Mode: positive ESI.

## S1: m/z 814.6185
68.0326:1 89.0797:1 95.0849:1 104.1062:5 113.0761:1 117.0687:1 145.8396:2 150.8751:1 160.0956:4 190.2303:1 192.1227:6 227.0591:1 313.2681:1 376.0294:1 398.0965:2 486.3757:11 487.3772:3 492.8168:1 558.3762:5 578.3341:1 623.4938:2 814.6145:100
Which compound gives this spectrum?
Fragments with one fitting formula: 104.1062 C5H14NO+, 95.0849 C7H11+. Commonly read as 104.1062 (choline), though other structures fit. tR 13.4 min.

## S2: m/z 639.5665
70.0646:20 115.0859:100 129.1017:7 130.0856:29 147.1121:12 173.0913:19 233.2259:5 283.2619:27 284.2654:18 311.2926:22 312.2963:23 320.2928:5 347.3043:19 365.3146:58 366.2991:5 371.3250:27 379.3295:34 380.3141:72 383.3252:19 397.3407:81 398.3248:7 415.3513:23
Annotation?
Tentatively 5-amino-2-(7-icosanoyloxytridecanoylamino)pentanoic acid, CCCCCCCCCCCCCCCCCCCC(=O)OC(CCCCCC)CCCCCC(=O)NC(CCCN)C(=O)O or a related isomer (C38H74N2O5, [M+H]+). tR 13.4 min.
Peak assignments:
- 415.3513 C23H47N2O4+
- 398.3248 C23H44NO4+
- 397.3407 C23H45N2O3+
- 383.3252 C22H43N2O3+
- 380.3141 C23H42NO3+
- 379.3295 C23H43N2O2+
- 371.3250 C21H43N2O3+
- 366.2991 C22H40NO3+
- 365.3146 C22H41N2O2+
- 347.3043 C22H39N2O+
- 320.2928 C21H38NO+
- 311.2926 C20H39O2+
- 283.2619 C18H35O2+
- 233.2259 C17H29+
- 173.0913 C7H13N2O3+
- 147.1121 C6H15N2O2+
- 130.0856 C6H12NO2+
- 129.1017 C6H13N2O+
- 115.0859 C5H11N2O+
- 70.0646 C4H8N+

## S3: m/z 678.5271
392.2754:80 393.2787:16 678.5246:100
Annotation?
Ion C38H73NNaO7+, likely [M+Na]+ of C38H73NO7; structure open. tR 13.4 min.
Peak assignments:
- 678.5246 C38H73NNaO7+ precursor
- 392.2754 C21H39NNaO4+

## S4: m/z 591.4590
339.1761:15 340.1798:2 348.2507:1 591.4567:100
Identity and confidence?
Best ion formula, uncertain: C34H64NaO6+. This scan alone may not settle the call. tR 13.5 min.
Peak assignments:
- 591.4567 C34H64NaO6+ precursor
- 339.1761 C16H28NaO6+

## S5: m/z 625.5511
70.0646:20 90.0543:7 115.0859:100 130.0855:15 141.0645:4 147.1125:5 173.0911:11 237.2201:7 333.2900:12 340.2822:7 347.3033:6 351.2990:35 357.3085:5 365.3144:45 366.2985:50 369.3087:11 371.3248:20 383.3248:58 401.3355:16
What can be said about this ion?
Ion C37H73N2O5+, likely [M+H]+ of C37H72N2O5; structure open. Class: Carboxylic acids and derivatives. tR 13.5 min.
Structure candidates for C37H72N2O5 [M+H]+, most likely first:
- 0.07 Ornithine-containing lipid, CC(C)CCCCCCCCCCCC(=O)OC(CCCCCCCCCCCC(C)C)CC(=O)NC(CCCN)C(=O)O
- 0.04 CCCCCCCCCCCCCCCC(=O)OC(CCCCCCCC)CCCCCCC(=O)NC(CCCN)C(=O)O
- 0.89 not listed
Peak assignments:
- 401.3355 C22H45N2O4+
- 383.3248 C22H43N2O3+
- 371.3248 C21H43N2O3+
- 369.3087 C21H41N2O3+
- 366.2985 C22H40NO3+
- 365.3144 C22H41N2O2+
- 357.3085 C20H41N2O3+
- 351.2990 C21H39N2O2+
- 340.2822 C20H38NO3+
- 237.2201 C16H29O+
- 173.0911 C7H13N2O3+
- 147.1125 C6H15N2O2+
- 141.0645 C6H9N2O2+
- 130.0855 C6H12NO2+
- 115.0859 C5H11N2O+
- 90.0543 C3H8NO2+
- 70.0646 C4H8N+

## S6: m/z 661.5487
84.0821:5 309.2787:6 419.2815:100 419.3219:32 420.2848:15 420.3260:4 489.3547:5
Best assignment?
The ion is C38H74N2NaO5+. Another ion of the same compound would help confirm this. tR 13.6 min.

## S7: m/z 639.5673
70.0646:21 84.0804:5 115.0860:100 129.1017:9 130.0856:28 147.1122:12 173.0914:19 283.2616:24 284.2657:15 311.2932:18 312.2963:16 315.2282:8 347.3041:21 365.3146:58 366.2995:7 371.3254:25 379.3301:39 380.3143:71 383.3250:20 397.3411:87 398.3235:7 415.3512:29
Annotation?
Tentatively 5-amino-2-(7-icosanoyloxytridecanoylamino)pentanoic acid, CCCCCCCCCCCCCCCCCCCC(=O)OC(CCCCCC)CCCCCC(=O)NC(CCCN)C(=O)O or a related isomer (C38H74N2O5, [M+H]+). Class: Carboxylic acids and derivatives. tR 13.6 min.
Peak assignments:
- 415.3512 C23H47N2O4+
- 397.3411 C23H45N2O3+
- 383.3250 C22H43N2O3+
- 380.3143 C23H42NO3+
- 379.3301 C23H43N2O2+
- 371.3254 C21H43N2O3+
- 366.2995 C22H40NO3+
- 365.3146 C22H41N2O2+
- 347.3041 C22H39N2O+
- 311.2932 C20H39O2+
- 283.2616 C18H35O2+
- 173.0914 C7H13N2O3+
- 147.1122 C6H15N2O2+
- 130.0856 C6H12NO2+
- 129.1017 C6H13N2O+
- 115.0860 C5H11N2O+
- 84.0804 C5H10N+
- 70.0646 C4H8N+

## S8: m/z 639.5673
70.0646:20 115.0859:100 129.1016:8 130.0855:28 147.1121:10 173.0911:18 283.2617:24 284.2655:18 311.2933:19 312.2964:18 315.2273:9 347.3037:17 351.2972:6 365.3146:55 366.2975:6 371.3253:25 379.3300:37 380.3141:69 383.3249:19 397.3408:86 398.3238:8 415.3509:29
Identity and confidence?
Tentatively 5-amino-2-(7-icosanoyloxytridecanoylamino)pentanoic acid, CCCCCCCCCCCCCCCCCCCC(=O)OC(CCCCCC)CCCCCC(=O)NC(CCCN)C(=O)O or a related isomer (C38H74N2O5, [M+H]+). tR 13.7 min.
Peak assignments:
- 415.3509 C23H47N2O4+
- 398.3238 C23H44NO4+
- 397.3408 C23H45N2O3+
- 383.3249 C22H43N2O3+
- 380.3141 C23H42NO3+
- 379.3300 C23H43N2O2+
- 371.3253 C21H43N2O3+
- 365.3146 C22H41N2O2+
- 347.3037 C22H39N2O+
- 315.2273 C16H31N2O4+
- 311.2933 C20H39O2+
- 283.2617 C18H35O2+
- 173.0911 C7H13N2O3+
- 147.1121 C6H15N2O2+
- 130.0855 C6H12NO2+
- 129.1016 C6H13N2O+
- 115.0859 C5H11N2O+
- 70.0646 C4H8N+

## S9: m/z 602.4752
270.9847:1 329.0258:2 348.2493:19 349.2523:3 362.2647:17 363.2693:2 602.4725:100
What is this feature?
Tentatively COC(=O)CNC(=O)CC(CCCCCCCCCCCC(C)C)OC(=O)CCC=CCCCCCCCC(C)C or a related isomer (C35H65NO5, [M+Na]+). tR 13.7 min.
Structure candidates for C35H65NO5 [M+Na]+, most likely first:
- 0.18 2-[9-[(Z)-hexadec-9-enoyl]oxyheptadecanoylamino]acetic acid, CCCCCCC=CCCCCCCCC(=O)OC(CCCCCCCC)CCCCCCCC(=O)NCC(=O)O
- 0.07 COC(=O)CNC(=O)CC(CCCCCCCCCCCC(C)C)OC(=O)CCC=CCCCCCCCC(C)C
- 0.04 CC(C)CCCCCCCCC=CCCC(=O)OC(CCCCCCCCCCCC(C)C)CC(=O)NCC(=O)O (in silico)
- 0.71 not listed
Peak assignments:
- 602.4725 C35H65NNaO5+ precursor
- 362.2647 C20H37NNaO3+
- 348.2493 C19H35NNaO3+

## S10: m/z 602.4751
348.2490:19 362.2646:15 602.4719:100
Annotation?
Best ion formula, uncertain: C35H65NNaO5+. tR 13.7 min.
Structure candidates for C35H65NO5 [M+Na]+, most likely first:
- 0.46 COC(=O)CNC(=O)CC(CCCCCCCCCCCC(C)C)OC(=O)CCC=CCCCCCCCC(C)C
- 0.54 not listed
Peak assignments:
- 602.4719 C35H65NNaO5+ precursor
- 362.2646 C20H37NNaO3+
- 348.2490 C19H35NNaO3+

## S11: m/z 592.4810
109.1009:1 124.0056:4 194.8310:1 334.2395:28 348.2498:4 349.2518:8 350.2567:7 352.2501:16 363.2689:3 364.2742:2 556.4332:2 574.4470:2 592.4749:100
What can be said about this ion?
Best ion formula, uncertain: C34H65NNaO5+. The selected precursor is its M+2 isotope peak. tR 13.7 min.

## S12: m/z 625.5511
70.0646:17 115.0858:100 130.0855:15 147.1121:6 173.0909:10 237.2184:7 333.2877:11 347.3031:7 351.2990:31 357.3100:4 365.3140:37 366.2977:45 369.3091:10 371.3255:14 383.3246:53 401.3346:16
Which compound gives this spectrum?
Ion C37H73N2O5+, likely [M+H]+ of C37H72N2O5; structure open. tR 13.8 min.
Structure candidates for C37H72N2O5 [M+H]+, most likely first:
- 0.14 Ornithine-containing lipid, CC(C)CCCCCCCCCCCC(=O)OC(CCCCCCCCCCCC(C)C)CC(=O)NC(CCCN)C(=O)O
- 0.04 CCCCCCCCCCCCCCCC(=O)OC(CCCCCCCC)CCCCCCC(=O)NC(CCCN)C(=O)O
- 0.82 not listed
Peak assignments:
- 401.3346 C22H45N2O4+
- 383.3246 C22H43N2O3+
- 371.3255 C21H43N2O3+
- 369.3091 C21H41N2O3+
- 366.2977 C22H40NO3+
- 365.3140 C22H41N2O2+
- 357.3100 C20H41N2O3+
- 351.2990 C21H39N2O2+
- 333.2877 C21H37N2O+
- 173.0909 C7H13N2O3+
- 147.1121 C6H15N2O2+
- 130.0855 C6H12NO2+
- 115.0858 C5H11N2O+
- 70.0646 C4H8N+

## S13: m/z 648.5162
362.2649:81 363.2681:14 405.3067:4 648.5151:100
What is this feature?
Best ion formula, uncertain: C37H71NNaO6+. tR 13.8 min.
Peak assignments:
- 648.5151 C37H71NNaO6+ precursor
- 362.2649 C20H37NNaO3+

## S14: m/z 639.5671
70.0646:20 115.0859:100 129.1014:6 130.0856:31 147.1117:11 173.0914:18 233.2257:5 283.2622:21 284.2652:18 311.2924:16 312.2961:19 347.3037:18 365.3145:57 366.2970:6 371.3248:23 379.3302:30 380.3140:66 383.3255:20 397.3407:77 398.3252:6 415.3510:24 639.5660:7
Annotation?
Tentatively 5-amino-2-(7-icosanoyloxytridecanoylamino)pentanoic acid, CCCCCCCCCCCCCCCCCCCC(=O)OC(CCCCCC)CCCCCC(=O)NC(CCCN)C(=O)O or a related isomer (C38H74N2O5, [M+H]+). tR 13.9 min.
Peak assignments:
- 639.5660 C38H75N2O5+ precursor
- 415.3510 C23H47N2O4+
- 398.3252 C23H44NO4+
- 397.3407 C23H45N2O3+
- 383.3255 C22H43N2O3+
- 380.3140 C23H42NO3+
- 379.3302 C23H43N2O2+
- 371.3248 C21H43N2O3+
- 365.3145 C22H41N2O2+
- 347.3037 C22H39N2O+
- 311.2924 C20H39O2+
- 283.2622 C18H35O2+
- 233.2257 C17H29+
- 173.0914 C7H13N2O3+
- 147.1117 C6H15N2O2+
- 130.0856 C6H12NO2+
- 129.1014 C6H13N2O+
- 115.0859 C5H11N2O+
- 70.0646 C4H8N+

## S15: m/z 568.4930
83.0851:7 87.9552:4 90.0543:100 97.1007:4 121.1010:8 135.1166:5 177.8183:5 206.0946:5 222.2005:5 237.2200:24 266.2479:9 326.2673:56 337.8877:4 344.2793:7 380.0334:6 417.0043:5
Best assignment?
Ion C34H66NO5+, likely [M+H]+ of C34H65NO5; structure open. Class: Carboxylic acids and derivatives. tR 13.9 min.
Structure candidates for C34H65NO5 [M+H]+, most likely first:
- 0.08 COC(=O)CNC(=O)CC(CCCCCCCCCCC(C)C)OC(=O)CCCCCCCCCCCC(C)C (in silico)
- 0.07 CCCCCCCCCCCCCC(CC(=O)NCC(=O)OC)OC(=O)CCCCCCCCCCCC(C)C (in silico)
- 0.85 not listed
Peak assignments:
- 326.2673 C19H36NO3+
- 237.2200 C16H29O+
- 135.1166 C10H15+
- 121.1010 C9H13+
- 97.1007 C7H13+
- 90.0543 C3H8NO2+
- 83.0851 C6H11+

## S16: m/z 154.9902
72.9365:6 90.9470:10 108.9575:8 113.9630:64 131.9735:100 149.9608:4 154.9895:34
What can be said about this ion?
Reads as inorganic or metal-containing ion. tR 14.0 min.

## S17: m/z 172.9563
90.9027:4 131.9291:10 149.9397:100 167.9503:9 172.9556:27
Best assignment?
Reads as inorganic or metal-containing ion. tR 14.0 min.

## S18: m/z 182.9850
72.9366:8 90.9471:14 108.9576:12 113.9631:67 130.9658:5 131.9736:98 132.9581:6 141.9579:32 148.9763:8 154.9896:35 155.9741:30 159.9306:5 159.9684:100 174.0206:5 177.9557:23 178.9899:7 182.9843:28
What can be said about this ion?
Reads as inorganic or metal-containing ion. tR 14.0 min.

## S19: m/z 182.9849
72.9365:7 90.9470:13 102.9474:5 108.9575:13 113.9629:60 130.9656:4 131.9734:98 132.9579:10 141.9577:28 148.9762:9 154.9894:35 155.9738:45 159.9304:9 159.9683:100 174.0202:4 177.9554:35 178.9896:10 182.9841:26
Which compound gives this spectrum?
Reads as inorganic or metal-containing ion. tR 14.0 min.

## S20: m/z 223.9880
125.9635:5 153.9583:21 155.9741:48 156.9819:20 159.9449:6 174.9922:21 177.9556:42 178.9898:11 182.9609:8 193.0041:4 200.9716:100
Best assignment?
Reads as inorganic or metal-containing ion. tR 14.0 min.

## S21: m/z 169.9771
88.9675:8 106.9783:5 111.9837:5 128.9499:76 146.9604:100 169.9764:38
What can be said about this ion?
Reads as inorganic or metal-containing ion. tR 14.0 min.

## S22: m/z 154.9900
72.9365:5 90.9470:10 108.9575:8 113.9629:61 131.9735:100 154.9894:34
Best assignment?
Reads as inorganic or metal-containing ion. tR 14.1 min.

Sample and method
Source given for the study: environmental samples
Acquired on: LTQ Orbitrap Elite
Sample: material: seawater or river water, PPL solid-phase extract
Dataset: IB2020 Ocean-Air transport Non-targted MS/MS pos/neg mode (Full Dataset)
